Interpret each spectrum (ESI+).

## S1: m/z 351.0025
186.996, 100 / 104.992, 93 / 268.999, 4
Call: Probably not a sample metabolite as such: salt cluster ion, C8H12O8Na5+. Elutes at 2.7 min.

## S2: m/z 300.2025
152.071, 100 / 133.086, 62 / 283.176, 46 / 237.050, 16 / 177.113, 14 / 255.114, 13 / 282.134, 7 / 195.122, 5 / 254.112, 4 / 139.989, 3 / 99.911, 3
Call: Mass differences fit NH3 to 283.176. Tentative composition C12H30NO7+. Elutes at 2.3 min.

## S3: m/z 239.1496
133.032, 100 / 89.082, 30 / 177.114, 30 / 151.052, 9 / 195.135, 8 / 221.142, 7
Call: Ion formula C10H23O6+; adduct and structure open. This scan alone may not settle the call. Some main peaks are unassigned, so the spectrum may be mixed. Elutes at 2.4 min.

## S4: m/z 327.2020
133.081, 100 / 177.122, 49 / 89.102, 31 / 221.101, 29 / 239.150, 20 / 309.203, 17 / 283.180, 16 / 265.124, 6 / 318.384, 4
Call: Tentative composition C14H31O8+. Some main peaks are unassigned, so the spectrum may be mixed. Elutes at 2.4 min.

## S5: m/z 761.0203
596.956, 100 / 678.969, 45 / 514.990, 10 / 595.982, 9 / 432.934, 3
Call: Probably not a sample metabolite as such: salt cluster ion, C18H27O18Na10+. This scan alone may not settle the call. Elutes at 2.7 min.

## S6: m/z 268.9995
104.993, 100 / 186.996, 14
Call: Probably not a sample metabolite as such: salt cluster ion, C6H9O6Na4+. This scan alone may not settle the call. Elutes at 2.9 min.

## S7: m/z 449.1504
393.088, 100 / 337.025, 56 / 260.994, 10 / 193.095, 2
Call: Mass differences fit C4H8 to 393.088. Ranked ion formulas (unconfirmed): C20H25N4O6S+ 0.13. Elutes at 2.9 min.

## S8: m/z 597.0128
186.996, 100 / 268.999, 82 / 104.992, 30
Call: Probably not a sample metabolite as such: salt cluster ion, C14H21O14Na8+. Elutes at 2.7 min.

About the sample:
Mass spectrometer: LTQ Velos ETD
Method: lipidomics LC-MS/MS positive mode
Run type: pooled QC
Dataset: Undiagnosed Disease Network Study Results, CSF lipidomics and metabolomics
